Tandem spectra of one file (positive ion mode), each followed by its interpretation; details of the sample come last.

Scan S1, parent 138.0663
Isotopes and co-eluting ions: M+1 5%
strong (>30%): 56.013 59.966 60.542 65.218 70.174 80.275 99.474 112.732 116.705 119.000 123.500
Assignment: Ion C6H8N3O+, likely [M+H]+ of C6H7N3O; structure open. Some main peaks are unassigned, so the spectrum may be mixed. It comes off at 0.4 min. Energy setting: 35.

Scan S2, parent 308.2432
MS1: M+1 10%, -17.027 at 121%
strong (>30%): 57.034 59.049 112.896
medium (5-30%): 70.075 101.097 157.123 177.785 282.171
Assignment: Best ion formula, uncertain: C15H34NO5+. A better scan would help confirm this. It comes off at 0.4 min. Energy setting: 35.
Fragment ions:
  57.034 = C3H5O+
  59.049 = C3H7O+
  101.097 = C6H13O+
  157.123 = C9H17O2+

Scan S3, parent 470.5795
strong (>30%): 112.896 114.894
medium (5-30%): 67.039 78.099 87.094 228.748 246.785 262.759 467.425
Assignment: Reads as inorganic or metal-containing ion. It comes off at 0.4 min. Energy setting: 35.

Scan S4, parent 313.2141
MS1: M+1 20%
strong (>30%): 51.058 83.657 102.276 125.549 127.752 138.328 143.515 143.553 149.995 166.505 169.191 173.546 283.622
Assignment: Ion formula C16H34KO3+; adduct and structure open. This ion alone may not settle the call. Some main peaks are unassigned, so the spectrum may be mixed. It comes off at 0.4 min. Energy setting: 35.

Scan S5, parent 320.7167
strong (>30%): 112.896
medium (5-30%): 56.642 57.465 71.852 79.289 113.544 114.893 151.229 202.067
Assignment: Reads as inorganic or metal-containing ion. A better scan would help confirm this. It comes off at 0.4 min. Energy setting: 35.

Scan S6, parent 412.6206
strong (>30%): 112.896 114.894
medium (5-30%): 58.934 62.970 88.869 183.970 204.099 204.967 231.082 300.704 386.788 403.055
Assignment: Reads as inorganic or metal-containing ion. It comes off at 0.5 min. Energy setting: 35.

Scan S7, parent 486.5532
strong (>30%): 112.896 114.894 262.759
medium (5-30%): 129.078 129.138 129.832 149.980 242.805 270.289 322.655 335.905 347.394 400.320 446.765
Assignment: Reads as inorganic or metal-containing ion. It comes off at 0.5 min. Energy setting: 35.

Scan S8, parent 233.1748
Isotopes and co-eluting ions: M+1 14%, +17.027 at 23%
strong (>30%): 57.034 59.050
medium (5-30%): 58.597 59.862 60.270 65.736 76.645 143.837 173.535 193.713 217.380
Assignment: Ion formula C12H25O4+; adduct and structure open. It comes off at 0.5 min. Energy setting: 35.
Candidates, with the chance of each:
  3-[3-(3-prop-2-enoxypropoxy)propoxy]propan-1-ol, C=CCOCCCOCCCOCCCO as [M+H]+ (0.06)
  Tetrapropylene glycol, CC(O)COC(C)COC(C)COC(C)CO as [M+H-H2O]+ (0.05)
  CC=COC(C)COCC(C)OCC(C)O as [M+H]+ (in silico) (0.03)
  other (0.86)
Fragment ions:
  57.034 = C3H5O+
  59.050 = C3H7O+

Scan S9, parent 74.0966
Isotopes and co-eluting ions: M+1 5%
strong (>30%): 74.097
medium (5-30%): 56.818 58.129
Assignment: Best ion formula, uncertain: C4H12N+. May be an in-source fragment. It comes off at 0.5 min. Energy setting: 35.

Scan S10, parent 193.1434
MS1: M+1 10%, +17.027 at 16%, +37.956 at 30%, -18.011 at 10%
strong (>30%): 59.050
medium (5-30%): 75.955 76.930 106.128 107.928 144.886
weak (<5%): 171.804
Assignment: Best ion formula, uncertain: C9H21O4+. It comes off at 0.5 min. Energy setting: 35.
Fragment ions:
  59.050 = C3H7O+

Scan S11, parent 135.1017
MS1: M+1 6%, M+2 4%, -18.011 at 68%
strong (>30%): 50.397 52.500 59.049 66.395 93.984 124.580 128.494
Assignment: Ion formula C6H15O3+; adduct and structure open. A better scan would help confirm this. Some main peaks are unassigned, so the spectrum may be mixed. It comes off at 0.5 min. Energy setting: 35.

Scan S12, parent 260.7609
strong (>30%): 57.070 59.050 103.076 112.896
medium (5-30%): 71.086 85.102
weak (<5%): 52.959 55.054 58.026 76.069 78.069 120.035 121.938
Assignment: No annotation. The spectrum may be mixed. It comes off at 0.5 min. Energy setting: 35.

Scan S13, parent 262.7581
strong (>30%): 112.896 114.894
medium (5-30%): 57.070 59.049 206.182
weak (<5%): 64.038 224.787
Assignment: No annotation. The spectrum may be mixed. It comes off at 0.5 min. Energy setting: 35.

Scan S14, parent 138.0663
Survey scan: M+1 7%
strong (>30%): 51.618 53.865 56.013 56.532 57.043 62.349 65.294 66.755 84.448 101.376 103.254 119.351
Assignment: Ion formula C6H8N3O+; adduct and structure open. A better scan would help confirm this. Some main peaks are unassigned, so the spectrum may be mixed. It comes off at 0.5 min. Energy setting: 35.

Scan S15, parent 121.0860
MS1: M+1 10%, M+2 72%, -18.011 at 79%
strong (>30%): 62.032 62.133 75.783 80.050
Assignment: Best ion formula, uncertain: C5H13O3+. A better scan would help confirm this. Some main peaks are unassigned, so the spectrum may be mixed. It comes off at 0.5 min. Energy setting: 35.

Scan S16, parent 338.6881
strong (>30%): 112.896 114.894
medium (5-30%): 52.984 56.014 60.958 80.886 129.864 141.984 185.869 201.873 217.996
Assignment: Reads as inorganic or metal-containing ion. It comes off at 0.5 min. Energy setting: 35.

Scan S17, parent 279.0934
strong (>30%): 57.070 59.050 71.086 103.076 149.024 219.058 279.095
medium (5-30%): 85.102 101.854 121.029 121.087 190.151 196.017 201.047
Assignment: Best ion formula, uncertain: C18H16OP+. The spectrum may be mixed. It comes off at 0.5 min. Energy setting: 35.

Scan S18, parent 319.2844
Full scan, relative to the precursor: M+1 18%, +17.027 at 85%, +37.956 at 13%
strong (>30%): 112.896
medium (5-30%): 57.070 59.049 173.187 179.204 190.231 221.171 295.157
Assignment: Not annotated. It comes off at 0.5 min. Energy setting: 35.

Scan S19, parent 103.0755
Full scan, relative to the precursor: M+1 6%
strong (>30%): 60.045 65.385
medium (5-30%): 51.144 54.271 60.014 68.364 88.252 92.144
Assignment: Ion formula C5H11O2+; adduct and structure open. A better scan would help confirm this. Some main peaks are unassigned, so the spectrum may be mixed. It comes off at 0.5 min. Energy setting: 35.

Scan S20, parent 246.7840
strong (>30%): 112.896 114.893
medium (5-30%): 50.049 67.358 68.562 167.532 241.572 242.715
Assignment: Reads as inorganic or metal-containing ion. A better scan would help confirm this. It comes off at 0.5 min. Energy setting: 35.

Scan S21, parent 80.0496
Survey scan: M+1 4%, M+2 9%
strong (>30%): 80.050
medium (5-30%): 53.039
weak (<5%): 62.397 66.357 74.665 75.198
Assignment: Ion formula C5H6N+; adduct and structure open. A better scan would help confirm this. It comes off at 0.6 min. Energy setting: 35.

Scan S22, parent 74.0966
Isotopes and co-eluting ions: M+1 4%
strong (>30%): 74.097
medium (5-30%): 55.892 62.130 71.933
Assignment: Ion formula C4H12N+; adduct and structure open. May be an in-source fragment. It comes off at 0.6 min. Energy setting: 35.

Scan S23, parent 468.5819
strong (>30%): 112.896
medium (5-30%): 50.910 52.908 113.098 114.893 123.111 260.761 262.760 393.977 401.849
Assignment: Reads as inorganic or metal-containing ion. It comes off at 0.6 min. Energy setting: 35.

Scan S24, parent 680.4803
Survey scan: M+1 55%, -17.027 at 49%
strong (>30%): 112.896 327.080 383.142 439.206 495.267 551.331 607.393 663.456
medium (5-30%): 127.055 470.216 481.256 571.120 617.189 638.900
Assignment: Ion C42H67NO4P+, likely [M+NH4]+ of C42H63O4P; structure open. It comes off at 0.6 min. Energy setting: 35.
Candidates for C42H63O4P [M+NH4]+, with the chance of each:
  Tris(2,4-di-tert-butylphenyl)phosphate, CC(C)(C)c1ccc(OP(=O)(Oc2ccc(C(C)(C)C)cc2C(C)(C)C)Oc2ccc(C(C)(C)C)cc2C(C)(C)C)c(C(C)(C)C)c1 (0.30)
  other (0.70)
Fragment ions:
  127.055 = C10H7+
  327.080 = C18H16O4P+
  383.142 = C22H24O4P+
  439.206 = C26H32O4P+
  495.267 = C30H40O4P+
  551.331 = C34H48O4P+
  607.393 = C38H56O4P+ (loss of C4H11N)
  663.456 = C42H64O4P+ (loss of NH3)

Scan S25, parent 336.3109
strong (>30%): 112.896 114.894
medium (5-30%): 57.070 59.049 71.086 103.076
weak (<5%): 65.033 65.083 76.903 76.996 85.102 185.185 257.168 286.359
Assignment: Best ion formula, uncertain: C18H42NO4+. Some main peaks are unassigned, so the spectrum may be mixed. The spectrum may be mixed. It comes off at 0.6 min. Energy setting: 35.

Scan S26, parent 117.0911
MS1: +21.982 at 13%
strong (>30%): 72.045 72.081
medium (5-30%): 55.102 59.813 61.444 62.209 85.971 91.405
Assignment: Ion formula C6H13O2+; adduct and structure open. May be an in-source fragment. Some main peaks are unassigned, so the spectrum may be mixed. It comes off at 0.6 min. Energy setting: 35.

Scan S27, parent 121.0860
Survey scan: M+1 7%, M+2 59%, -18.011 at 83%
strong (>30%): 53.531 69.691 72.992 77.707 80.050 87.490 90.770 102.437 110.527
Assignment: Best ion formula, uncertain: C5H13O3+. A better scan would help confirm this. Some main peaks are unassigned, so the spectrum may be mixed. It comes off at 0.6 min. Energy setting: 35.

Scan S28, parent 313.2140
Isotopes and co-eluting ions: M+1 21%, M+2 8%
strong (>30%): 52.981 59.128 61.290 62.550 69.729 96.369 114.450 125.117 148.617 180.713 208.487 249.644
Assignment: Ion formula C16H34KO3+; adduct and structure open. This ion alone may not settle the call. Some main peaks are unassigned, so the spectrum may be mixed. It comes off at 0.6 min. Energy setting: 35.

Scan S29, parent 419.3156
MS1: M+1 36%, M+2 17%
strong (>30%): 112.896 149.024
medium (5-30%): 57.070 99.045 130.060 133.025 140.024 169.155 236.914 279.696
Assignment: Best ion formula, uncertain: C26H43O4+. Some main peaks are unassigned, so the spectrum may be mixed. It comes off at 0.6 min. Energy setting: 35.

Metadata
Organism or sample type: Vibrio cholerae
Acquired on: Thermo Fusion Orbitrap
Method: hilic pos
Strain: N16961 background
Material: bacterial cells
This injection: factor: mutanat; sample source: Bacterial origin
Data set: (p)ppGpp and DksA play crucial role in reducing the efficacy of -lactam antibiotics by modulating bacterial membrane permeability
